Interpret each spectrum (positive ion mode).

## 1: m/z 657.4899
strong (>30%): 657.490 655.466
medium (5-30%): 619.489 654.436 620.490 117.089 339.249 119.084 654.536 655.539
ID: Formula: undetermined. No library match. Elutes at 12.0 min.

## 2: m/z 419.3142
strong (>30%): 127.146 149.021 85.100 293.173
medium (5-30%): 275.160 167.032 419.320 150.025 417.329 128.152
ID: The ion is C26H43O4+. A better scan would help confirm this. Some main peaks are unassigned, so the spectrum may be mixed. Elutes at 11.9 min.

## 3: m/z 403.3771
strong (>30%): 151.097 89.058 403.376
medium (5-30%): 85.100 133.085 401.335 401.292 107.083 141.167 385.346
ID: C24H51O4+; most likely C24H50O4 as [M+H]+. No structure assigned. Some main peaks are unassigned, so the spectrum may be mixed. Elutes at 11.8 min.

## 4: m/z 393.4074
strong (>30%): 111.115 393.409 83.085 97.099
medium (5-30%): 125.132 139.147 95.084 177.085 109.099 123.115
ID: Fragments with one fitting formula: 139.147 C10H19+, 125.132 C9H17+, 83.085 C6H11+. Formula: undetermined. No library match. Elutes at 12.4 min.

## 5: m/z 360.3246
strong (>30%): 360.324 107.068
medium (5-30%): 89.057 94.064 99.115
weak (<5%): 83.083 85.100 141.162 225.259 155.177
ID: Fragments with one fitting formula: 99.115 C7H15+, 94.064 C6H8N+, 85.100 C6H13+. Formula: undetermined. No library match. Elutes at 11.8 min.

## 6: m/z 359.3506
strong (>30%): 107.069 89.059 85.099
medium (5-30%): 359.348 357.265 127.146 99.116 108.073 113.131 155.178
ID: Fragments with one fitting formula: 155.178 C11H23+, 107.069 C4H11O3+, 99.116 C7H15+, 89.059 C4H9O2+. Formula: undetermined. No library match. Elutes at 11.8 min.

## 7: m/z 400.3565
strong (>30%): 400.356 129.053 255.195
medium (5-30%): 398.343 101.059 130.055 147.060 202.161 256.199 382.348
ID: Fragments with one fitting formula: 101.059 C5H9O2+. Formula: undetermined. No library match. Elutes at 11.9 min.

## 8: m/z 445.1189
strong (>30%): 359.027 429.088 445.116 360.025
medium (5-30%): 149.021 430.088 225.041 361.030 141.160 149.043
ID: Reads as siloxane background ion. Elutes at 12.4 min.

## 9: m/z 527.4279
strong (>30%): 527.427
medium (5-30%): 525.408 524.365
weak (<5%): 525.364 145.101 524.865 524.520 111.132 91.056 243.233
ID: Formula: undetermined. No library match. Elutes at 12.0 min.

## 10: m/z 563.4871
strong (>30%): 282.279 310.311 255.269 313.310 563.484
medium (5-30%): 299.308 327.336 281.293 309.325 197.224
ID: Formula: undetermined. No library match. Elutes at 12.2 min.

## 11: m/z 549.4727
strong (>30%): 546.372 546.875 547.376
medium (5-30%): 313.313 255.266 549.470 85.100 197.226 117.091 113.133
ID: Fragments with one fitting formula: 117.091 C6H13O2+, 85.100 C6H13+. Formula: undetermined. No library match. Elutes at 11.9 min.

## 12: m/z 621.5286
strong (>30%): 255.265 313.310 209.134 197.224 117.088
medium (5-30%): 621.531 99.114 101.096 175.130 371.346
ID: Formula: undetermined. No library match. Elutes at 12.4 min.

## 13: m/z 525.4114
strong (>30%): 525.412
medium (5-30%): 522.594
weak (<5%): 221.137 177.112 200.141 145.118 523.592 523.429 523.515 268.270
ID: Formula: undetermined. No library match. Elutes at 12.2 min.

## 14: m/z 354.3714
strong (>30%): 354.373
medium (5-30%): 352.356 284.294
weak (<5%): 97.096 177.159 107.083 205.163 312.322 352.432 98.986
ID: Ion formula probably C23H48NO+. Elutes at 12.0 min.

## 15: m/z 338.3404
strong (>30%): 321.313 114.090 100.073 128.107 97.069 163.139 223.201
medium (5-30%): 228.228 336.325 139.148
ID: Mass differences fit NH3 to 321.313. Formula: undetermined. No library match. Elutes at 12.2 min.

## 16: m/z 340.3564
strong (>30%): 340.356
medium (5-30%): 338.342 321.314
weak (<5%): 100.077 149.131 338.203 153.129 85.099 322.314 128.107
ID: The ion is C22H46NO+. A better scan would help confirm this. Elutes at 12.2 min.

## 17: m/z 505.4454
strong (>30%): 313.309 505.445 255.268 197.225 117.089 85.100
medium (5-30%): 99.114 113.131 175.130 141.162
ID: Ion formula probably C29H61O6+. Elutes at 11.9 min.
Peak assignments: 85.100 C6H13+; 113.131 C8H17+; 197.225 C14H29+; 313.309 C20H41O2+; 505.445 C29H61O6+ precursor
Chance of each structure for C29H60O6 [M+H]+: CCCCCCCCCCCCCCOCC(C)OCC(C)OCC(C)OCC(C)OCC(C)O (in silico) 0.14; other 0.86

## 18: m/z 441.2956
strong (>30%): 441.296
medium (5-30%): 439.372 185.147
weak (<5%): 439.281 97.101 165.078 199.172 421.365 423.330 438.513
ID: The ion is C26H42NaO4+. Another ion of the same compound would help confirm this. Elutes at 12.0 min.

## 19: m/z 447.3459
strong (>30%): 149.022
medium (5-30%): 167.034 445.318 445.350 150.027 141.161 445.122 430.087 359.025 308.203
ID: C28H47O4+; most likely C28H46O4 as [M+H]+. No structure assigned. Class: Benzene and substituted derivatives. Elutes at 12.6 min.
Peak assignments: 149.022 C8H5O3+
Chance of each structure for C28H46O4 [M+H]+: bis(2-propylheptyl) benzene-1,2-dicarboxylate, CCCCCC(CCC)COC(=O)c1ccccc1C(=O)OCC(CCC)CCCCC 0.07; Didecyl phthalate, CCCCCCCCCCOC(=O)c1ccccc1C(=O)OCCCCCCCCCC 0.05; other 0.88

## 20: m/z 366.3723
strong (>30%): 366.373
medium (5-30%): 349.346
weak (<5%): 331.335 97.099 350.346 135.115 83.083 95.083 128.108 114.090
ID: Formula: undetermined. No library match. Elutes at 12.4 min.

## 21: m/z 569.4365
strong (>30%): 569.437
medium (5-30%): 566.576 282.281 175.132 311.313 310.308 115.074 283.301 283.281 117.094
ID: Formula: undetermined. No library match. Elutes at 12.1 min.

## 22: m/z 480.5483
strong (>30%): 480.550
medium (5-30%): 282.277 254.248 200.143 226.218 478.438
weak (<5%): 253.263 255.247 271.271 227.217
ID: Formula: undetermined. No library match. Elutes at 12.6 min.

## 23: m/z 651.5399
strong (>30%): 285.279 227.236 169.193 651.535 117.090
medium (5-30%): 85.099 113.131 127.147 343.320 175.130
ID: C36H75O9+; most likely C36H74O9 as [M+H]+. No structure assigned. Elutes at 11.9 min.

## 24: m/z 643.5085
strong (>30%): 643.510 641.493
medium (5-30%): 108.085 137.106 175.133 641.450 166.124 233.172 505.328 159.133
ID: Fragments with one fitting formula: 137.106 C8H13N2+. Formula: undetermined. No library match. Elutes at 12.4 min.

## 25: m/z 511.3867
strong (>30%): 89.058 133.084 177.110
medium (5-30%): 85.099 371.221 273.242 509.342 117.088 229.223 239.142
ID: Formula: undetermined. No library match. Elutes at 11.9 min.

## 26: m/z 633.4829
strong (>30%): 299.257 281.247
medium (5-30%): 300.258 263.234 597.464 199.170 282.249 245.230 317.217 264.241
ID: Ion formula probably C35H70O7P+. Class: Glycerophospholipids. Elutes at 12.0 min.
Peak assignments: 263.234 C18H31O+; 281.247 C18H33O2+; 299.257 C18H35O3+

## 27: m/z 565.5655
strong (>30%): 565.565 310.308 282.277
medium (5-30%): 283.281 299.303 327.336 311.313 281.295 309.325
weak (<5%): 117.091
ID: Likely N-[2-(hexadecanoylamino)ethyl]octadecanamide, CCCCCCCCCCCCCCCCCC(=O)NCCNC(=O)CCCCCCCCCCCCCCC or a close isomer (C36H72N2O2, [M+H]+). Elutes at 12.2 min.
Peak assignments: 117.091 C6H13O2+; 282.277 C18H36NO+; 299.303 C18H39N2O+; 309.325 C20H41N2+; 310.308 C20H40NO+; 327.336 C20H43N2O+; 565.565 C36H73N2O2+ precursor
Chance of each structure for C36H72N2O2 [M+H]+: N-[2-(hexadecanoylamino)ethyl]octadecanamide, CCCCCCCCCCCCCCCCCC(=O)NCCNC(=O)CCCCCCCCCCCCCCC 0.72; other 0.28

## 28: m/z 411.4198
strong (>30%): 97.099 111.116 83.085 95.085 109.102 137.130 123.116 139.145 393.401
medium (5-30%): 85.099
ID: Fragments with one fitting formula: 123.116 C9H15+, 111.116 C8H15+, 95.085 C7H11+, 83.085 C6H11+. Formula: undetermined. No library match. Elutes at 12.5 min.

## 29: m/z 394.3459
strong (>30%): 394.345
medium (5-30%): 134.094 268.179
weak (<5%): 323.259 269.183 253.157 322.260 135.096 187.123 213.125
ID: The ion is C28H44N+. A better scan would help confirm this. Elutes at 12.4 min.

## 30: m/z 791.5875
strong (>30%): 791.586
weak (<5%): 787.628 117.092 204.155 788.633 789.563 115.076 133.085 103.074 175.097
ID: Fragments with one fitting formula: 133.085 C6H13O3+. Formula: undetermined. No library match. Elutes at 11.9 min.

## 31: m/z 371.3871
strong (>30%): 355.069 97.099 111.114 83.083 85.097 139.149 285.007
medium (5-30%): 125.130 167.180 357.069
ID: Formula: undetermined. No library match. Elutes at 11.8 min.

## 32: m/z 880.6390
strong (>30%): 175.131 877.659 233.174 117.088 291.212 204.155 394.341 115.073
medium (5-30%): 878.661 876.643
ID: Formula: undetermined. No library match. Elutes at 12.3 min.

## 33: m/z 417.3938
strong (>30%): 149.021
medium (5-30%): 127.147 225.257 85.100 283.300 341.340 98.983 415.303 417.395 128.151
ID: Fragments with one fitting formula: 127.147 C9H19+. Formula: undetermined. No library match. Elutes at 12.1 min.

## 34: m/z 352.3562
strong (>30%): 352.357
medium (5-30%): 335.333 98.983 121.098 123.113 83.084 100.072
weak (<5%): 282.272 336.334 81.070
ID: Ion formula probably C23H46NO+. Elutes at 12.0 min.

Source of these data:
Species named by the depositors: Sediment community
Mass spectrometer: maXis
Method: maXis
Extract: ethyl acetate
Material: sediment extract
Title: Standards and Controls Relating to Belizean Sediment Metabolome Analysis
